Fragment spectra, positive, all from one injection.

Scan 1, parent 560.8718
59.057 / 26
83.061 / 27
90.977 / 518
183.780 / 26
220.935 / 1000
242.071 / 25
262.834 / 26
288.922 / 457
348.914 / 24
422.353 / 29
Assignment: Likely inorganic or metal-containing ion. Retention 10.6 min.

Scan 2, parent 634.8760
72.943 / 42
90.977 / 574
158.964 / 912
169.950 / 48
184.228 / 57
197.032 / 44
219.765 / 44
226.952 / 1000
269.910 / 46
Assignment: Likely inorganic or metal-containing ion. Retention 10.6 min.

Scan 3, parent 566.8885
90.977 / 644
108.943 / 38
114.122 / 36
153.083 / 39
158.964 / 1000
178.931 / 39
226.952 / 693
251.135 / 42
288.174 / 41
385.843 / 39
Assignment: Likely inorganic or metal-containing ion. Retention 10.7 min.

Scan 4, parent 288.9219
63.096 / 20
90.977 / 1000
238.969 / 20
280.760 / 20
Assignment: Likely inorganic or metal-containing ion. Retention 10.7 min.

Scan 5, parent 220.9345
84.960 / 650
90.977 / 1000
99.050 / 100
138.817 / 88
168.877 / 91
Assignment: Likely inorganic or metal-containing ion. Retention 10.7 min.

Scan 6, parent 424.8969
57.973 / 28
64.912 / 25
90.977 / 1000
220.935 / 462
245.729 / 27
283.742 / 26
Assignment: Likely inorganic or metal-containing ion. Retention 10.8 min.

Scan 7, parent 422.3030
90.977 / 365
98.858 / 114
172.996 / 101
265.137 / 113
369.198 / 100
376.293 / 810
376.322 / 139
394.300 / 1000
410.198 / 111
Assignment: Tentative composition C23H45KNO3+. This ion alone may not settle the call. Much of the strong signal is not assigned to this ion. Retention 10.8 min.

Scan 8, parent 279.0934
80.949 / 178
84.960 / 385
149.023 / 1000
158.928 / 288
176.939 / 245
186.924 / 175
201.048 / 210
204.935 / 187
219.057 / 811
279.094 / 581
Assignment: Ion formula C18H16OP+; adduct and structure open. Much of the strong signal is not assigned to this ion. Retention 10.9 min.

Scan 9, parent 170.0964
52.940 / 59
84.960 / 68
92.050 / 594 [C6H6N+ loss of C6H6]
93.058 / 1000 [C6H7N+•]
106.944 / 447
108.942 / 74
108.960 / 144
118.891 / 64
122.939 / 85
170.097 / 461 [C12H12N+ precursor]
Assignment: Ion formula C12H12N+; adduct and structure open. Class: Benzene and substituted derivatives. This scan alone may not settle the call. Retention 10.9 min.

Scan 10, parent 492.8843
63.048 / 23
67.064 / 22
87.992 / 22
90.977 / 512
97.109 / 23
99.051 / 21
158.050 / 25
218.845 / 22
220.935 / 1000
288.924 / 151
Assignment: Likely inorganic or metal-containing ion. Retention 10.9 min.

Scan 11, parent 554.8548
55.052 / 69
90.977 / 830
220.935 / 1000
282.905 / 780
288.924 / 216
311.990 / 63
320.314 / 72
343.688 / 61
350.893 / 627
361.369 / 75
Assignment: Likely inorganic or metal-containing ion. Retention 11.0 min.

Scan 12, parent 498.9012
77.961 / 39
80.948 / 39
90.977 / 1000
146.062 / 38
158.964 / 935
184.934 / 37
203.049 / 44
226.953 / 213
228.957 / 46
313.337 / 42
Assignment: Reads as salt cluster ion (C7H3O10F6Na6+). Retention 11.0 min.

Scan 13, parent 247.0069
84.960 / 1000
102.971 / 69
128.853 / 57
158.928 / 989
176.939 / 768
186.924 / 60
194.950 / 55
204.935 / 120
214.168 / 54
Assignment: Likely inorganic or metal-containing ion. Retention 11.0 min.

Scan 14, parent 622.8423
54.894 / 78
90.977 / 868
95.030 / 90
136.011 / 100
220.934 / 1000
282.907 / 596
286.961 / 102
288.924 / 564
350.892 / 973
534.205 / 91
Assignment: Likely inorganic or metal-containing ion. Retention 11.1 min.

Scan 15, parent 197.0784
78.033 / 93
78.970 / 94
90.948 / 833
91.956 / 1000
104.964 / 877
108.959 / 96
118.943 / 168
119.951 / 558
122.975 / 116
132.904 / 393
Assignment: Likely inorganic or metal-containing ion. Retention 11.1 min.

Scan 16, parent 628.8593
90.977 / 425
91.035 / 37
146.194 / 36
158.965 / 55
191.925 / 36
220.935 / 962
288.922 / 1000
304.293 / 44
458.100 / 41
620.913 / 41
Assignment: Likely inorganic or metal-containing ion. Retention 11.1 min.

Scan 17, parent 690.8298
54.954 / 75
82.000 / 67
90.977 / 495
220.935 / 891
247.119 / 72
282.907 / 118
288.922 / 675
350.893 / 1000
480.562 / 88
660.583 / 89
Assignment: Likely inorganic or metal-containing ion. Retention 11.3 min.

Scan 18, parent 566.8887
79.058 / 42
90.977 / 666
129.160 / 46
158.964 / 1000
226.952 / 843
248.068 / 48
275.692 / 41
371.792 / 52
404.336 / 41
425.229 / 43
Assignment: Likely inorganic or metal-containing ion. Retention 11.3 min.

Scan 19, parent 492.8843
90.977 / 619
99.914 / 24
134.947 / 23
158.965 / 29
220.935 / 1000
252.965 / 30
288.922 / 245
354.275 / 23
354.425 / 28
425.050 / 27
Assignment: Likely inorganic or metal-containing ion. Retention 11.3 min.

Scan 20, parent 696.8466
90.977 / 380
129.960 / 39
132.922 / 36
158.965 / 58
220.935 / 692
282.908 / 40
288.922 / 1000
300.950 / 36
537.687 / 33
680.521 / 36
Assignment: Likely inorganic or metal-containing ion. Retention 11.4 min.

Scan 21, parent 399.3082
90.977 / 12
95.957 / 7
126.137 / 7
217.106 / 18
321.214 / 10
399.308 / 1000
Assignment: Tentative composition C21H44NaO5+. Retention 11.4 min.

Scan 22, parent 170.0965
84.960 / 119
92.050 / 471 [C6H6N+ loss of C6H6]
93.058 / 1000 [C6H7N+•]
95.952 / 61
106.944 / 365
108.942 / 60
108.960 / 118
140.950 / 63
153.071 / 88 [C12H9+ loss of NH3]
170.098 / 309 [C12H12N+ precursor]
Assignment: Ion formula C12H12N+; adduct and structure open. This scan alone may not settle the call. Retention 11.5 min.

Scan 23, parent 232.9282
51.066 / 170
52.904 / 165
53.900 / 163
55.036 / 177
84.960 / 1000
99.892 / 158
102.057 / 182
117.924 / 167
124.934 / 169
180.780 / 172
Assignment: Likely inorganic or metal-containing ion. Retention 11.5 min.

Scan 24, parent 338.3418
81.071 / 513 [C6H9+]
97.101 / 1000 [C7H13+]
100.076 / 462 [C5H10NO+]
107.086 / 520 [C8H11+]
109.102 / 530 [C8H13+]
111.081 / 431 [C7H11O+]
111.117 / 454 [C8H15+]
114.092 / 388 [C6H12NO+]
121.101 / 644 [C9H13+]
135.117 / 592 [C10H15+]
Assignment: A weak lead: FA 22:1 amide, C22H43NO, [M+H]+. Retention 11.5 min.

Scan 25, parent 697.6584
80.033 / 35
90.977 / 38
169.033 / 32
220.936 / 65
288.924 / 123
360.324 / 1000 [C22H43NNaO+]
361.329 / 64
375.231 / 34
463.657 / 32
474.910 / 43
Assignment: Tentative composition C44H86N2NaO2+. Retention 11.5 min.

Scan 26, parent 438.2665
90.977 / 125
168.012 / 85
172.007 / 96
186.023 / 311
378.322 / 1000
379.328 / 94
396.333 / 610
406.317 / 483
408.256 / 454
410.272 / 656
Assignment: Losses from the precursor: CO to 410.272, CH2O to 408.256. Formula: undetermined. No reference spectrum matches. Retention 11.6 min.

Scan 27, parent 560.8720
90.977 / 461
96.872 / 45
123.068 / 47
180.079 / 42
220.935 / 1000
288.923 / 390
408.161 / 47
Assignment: Likely inorganic or metal-containing ion. Retention 11.6 min.

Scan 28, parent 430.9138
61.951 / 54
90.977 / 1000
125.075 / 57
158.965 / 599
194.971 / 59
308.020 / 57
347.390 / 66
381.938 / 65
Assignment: Likely inorganic or metal-containing ion. Retention 11.6 min.

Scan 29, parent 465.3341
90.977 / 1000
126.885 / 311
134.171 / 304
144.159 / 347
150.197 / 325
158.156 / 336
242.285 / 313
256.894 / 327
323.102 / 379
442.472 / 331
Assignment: Tentative composition C24H50O6P+. This scan alone may not settle the call. Much of the strong signal is not assigned to this ion. Retention 11.6 min.

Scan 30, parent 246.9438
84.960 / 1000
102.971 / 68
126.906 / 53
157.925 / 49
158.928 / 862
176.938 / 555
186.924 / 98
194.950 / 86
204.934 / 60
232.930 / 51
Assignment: Likely inorganic or metal-containing ion. Retention 11.7 min.

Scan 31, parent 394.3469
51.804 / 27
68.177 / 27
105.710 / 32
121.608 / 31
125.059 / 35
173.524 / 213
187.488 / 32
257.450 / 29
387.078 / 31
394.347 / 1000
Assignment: Tentative composition C28H44N+. This scan alone may not settle the call. Retention 11.7 min.

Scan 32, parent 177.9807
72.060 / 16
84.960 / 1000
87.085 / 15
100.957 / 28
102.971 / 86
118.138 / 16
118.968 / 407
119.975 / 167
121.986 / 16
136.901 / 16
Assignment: Likely inorganic or metal-containing ion. Retention 11.8 min.

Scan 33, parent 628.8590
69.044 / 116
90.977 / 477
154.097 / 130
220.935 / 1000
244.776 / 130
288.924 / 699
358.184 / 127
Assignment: Likely inorganic or metal-containing ion. Retention 11.8 min.

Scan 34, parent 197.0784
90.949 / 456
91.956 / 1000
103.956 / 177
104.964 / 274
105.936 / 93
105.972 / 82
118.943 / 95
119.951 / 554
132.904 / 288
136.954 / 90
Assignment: Likely inorganic or metal-containing ion. Retention 11.9 min.

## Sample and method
MS platform: Thermo Fusion
Run type: standard
Material: metabolite standards
Project: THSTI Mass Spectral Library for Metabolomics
